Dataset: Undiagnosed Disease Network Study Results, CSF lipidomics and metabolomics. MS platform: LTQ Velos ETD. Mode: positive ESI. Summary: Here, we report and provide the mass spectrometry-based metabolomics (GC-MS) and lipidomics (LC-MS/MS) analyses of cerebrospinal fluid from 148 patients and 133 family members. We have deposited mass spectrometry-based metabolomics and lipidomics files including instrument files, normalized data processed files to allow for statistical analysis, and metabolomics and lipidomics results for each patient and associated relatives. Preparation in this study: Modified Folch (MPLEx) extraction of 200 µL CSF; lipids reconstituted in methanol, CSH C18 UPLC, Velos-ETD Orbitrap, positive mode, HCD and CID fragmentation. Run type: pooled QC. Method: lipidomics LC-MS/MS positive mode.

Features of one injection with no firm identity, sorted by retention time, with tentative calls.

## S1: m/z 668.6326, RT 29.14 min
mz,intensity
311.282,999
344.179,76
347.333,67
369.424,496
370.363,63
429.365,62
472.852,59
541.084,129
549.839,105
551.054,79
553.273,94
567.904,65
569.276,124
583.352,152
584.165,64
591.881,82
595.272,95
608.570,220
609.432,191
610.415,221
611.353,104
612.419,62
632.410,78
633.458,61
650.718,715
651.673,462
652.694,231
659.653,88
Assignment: Tentative composition C45H82NO2+.

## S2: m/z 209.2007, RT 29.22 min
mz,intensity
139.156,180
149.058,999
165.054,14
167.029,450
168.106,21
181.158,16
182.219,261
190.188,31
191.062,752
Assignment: Ion formula C13H25N2+; adduct and structure open. A better scan would help confirm this. Some main peaks are unassigned, so the spectrum may be mixed.

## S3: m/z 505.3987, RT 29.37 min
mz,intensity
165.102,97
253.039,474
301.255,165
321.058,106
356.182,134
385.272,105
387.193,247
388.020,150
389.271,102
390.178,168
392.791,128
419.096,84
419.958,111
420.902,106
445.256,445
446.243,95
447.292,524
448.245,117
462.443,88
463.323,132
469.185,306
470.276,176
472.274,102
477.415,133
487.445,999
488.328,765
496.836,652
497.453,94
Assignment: Tentative composition C30H53N2O4+. A better scan would help confirm this. Some main peaks are unassigned, so the spectrum may be mixed.

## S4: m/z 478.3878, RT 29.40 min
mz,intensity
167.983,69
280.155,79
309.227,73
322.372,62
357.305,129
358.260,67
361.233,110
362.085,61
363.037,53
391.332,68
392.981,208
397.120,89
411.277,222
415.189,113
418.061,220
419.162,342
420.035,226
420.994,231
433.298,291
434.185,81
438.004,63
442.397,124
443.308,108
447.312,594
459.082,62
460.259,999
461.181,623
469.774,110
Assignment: Tentative composition C29H52NO4+. A better scan would help confirm this. Some main peaks are unassigned, so the spectrum may be mixed.

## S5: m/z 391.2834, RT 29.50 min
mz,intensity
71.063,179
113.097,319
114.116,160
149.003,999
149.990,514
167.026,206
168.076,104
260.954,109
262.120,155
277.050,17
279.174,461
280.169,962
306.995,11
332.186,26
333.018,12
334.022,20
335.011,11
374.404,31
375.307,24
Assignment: Tentative composition C24H39O4+. Some main peaks are unassigned, so the spectrum may be mixed.

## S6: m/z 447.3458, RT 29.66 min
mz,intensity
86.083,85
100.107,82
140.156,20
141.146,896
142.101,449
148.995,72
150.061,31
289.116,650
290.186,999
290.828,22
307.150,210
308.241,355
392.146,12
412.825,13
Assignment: Tentative composition C28H47O4+. Some main peaks are unassigned, so the spectrum may be mixed.

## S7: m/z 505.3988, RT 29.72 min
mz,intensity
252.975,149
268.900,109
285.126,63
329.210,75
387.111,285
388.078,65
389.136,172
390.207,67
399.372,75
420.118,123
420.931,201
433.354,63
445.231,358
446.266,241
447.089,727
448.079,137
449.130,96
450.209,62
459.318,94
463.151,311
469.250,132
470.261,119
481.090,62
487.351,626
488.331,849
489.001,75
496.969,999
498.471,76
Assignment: Tentative composition C30H53N2O4+. A better scan would help confirm this. Some main peaks are unassigned, so the spectrum may be mixed.

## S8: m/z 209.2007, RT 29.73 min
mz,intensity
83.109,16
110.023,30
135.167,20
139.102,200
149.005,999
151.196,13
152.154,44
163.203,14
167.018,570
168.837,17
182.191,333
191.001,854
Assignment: Ion formula C13H25N2+; adduct and structure open. A better scan would help confirm this. Some main peaks are unassigned, so the spectrum may be mixed.

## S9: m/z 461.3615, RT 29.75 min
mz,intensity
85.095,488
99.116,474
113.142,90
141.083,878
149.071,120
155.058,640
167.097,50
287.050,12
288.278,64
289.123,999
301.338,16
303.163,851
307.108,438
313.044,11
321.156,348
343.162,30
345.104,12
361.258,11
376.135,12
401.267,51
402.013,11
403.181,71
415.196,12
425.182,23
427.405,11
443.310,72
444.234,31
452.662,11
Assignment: Tentative composition C29H49O4+. This ion alone may not settle the call. Some main peaks are unassigned, so the spectrum may be mixed.

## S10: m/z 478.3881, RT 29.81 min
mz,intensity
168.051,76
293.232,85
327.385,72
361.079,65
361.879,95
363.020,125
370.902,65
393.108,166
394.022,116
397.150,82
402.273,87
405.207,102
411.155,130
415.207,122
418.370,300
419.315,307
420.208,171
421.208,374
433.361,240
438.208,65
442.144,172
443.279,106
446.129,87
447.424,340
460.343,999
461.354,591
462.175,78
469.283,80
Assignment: Tentative composition C29H52NO4+. Some main peaks are unassigned, so the spectrum may be mixed.

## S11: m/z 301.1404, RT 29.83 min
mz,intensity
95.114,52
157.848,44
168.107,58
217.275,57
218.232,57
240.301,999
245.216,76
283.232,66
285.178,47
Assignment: Ion formula C16H22NaO4+; adduct and structure open. This ion alone may not settle the call.

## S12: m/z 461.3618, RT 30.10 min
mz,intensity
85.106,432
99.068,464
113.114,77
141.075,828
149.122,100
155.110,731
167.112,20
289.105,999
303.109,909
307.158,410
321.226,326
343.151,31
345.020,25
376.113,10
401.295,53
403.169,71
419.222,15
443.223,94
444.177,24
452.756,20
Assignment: Tentative composition C29H49O4+. This ion alone may not settle the call. Some main peaks are unassigned, so the spectrum may be mixed.

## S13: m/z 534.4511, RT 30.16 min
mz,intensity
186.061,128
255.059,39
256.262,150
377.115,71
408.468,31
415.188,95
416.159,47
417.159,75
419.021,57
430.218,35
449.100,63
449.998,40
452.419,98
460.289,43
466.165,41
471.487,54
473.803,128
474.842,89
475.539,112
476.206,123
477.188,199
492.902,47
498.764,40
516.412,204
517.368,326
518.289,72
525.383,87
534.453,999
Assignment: Tentative composition C33H60NO4+. A better scan would help confirm this.

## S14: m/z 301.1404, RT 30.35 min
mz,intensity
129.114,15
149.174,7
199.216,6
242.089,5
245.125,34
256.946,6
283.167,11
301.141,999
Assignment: Ion formula C16H22NaO4+; adduct and structure open. This ion alone may not settle the call.

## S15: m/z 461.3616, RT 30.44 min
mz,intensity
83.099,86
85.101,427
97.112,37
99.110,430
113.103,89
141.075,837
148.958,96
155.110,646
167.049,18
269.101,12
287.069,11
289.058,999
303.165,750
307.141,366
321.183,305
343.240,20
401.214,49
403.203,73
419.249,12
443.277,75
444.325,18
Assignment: Tentative composition C29H49O4+. This ion alone may not settle the call. Some main peaks are unassigned, so the spectrum may be mixed.

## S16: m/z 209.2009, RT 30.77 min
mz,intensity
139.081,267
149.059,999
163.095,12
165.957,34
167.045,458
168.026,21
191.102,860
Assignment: Ion formula C13H25N2+; adduct and structure open. A better scan would help confirm this. Some main peaks are unassigned, so the spectrum may be mixed.

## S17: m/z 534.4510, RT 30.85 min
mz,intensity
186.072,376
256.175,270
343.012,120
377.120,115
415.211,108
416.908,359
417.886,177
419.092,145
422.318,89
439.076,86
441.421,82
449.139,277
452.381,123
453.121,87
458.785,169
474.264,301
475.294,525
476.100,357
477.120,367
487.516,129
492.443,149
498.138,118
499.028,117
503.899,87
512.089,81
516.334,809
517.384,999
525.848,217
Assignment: Tentative composition C33H60NO4+. A better scan would help confirm this.

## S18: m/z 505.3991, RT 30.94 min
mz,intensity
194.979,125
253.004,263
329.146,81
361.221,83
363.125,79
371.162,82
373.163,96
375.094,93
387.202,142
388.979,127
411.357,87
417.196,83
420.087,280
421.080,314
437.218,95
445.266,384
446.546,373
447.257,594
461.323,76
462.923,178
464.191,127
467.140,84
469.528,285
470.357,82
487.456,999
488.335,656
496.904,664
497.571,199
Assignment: Tentative composition C30H53N2O4+. A better scan would help confirm this. Some main peaks are unassigned, so the spectrum may be mixed.

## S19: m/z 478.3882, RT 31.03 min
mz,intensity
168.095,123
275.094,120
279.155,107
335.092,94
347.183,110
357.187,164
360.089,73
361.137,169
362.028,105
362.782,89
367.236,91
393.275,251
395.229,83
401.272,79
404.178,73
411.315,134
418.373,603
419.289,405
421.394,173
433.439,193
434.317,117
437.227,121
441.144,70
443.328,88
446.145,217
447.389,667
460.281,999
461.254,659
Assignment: Tentative composition C29H52NO4+. A better scan would help confirm this. Some main peaks are unassigned, so the spectrum may be mixed.
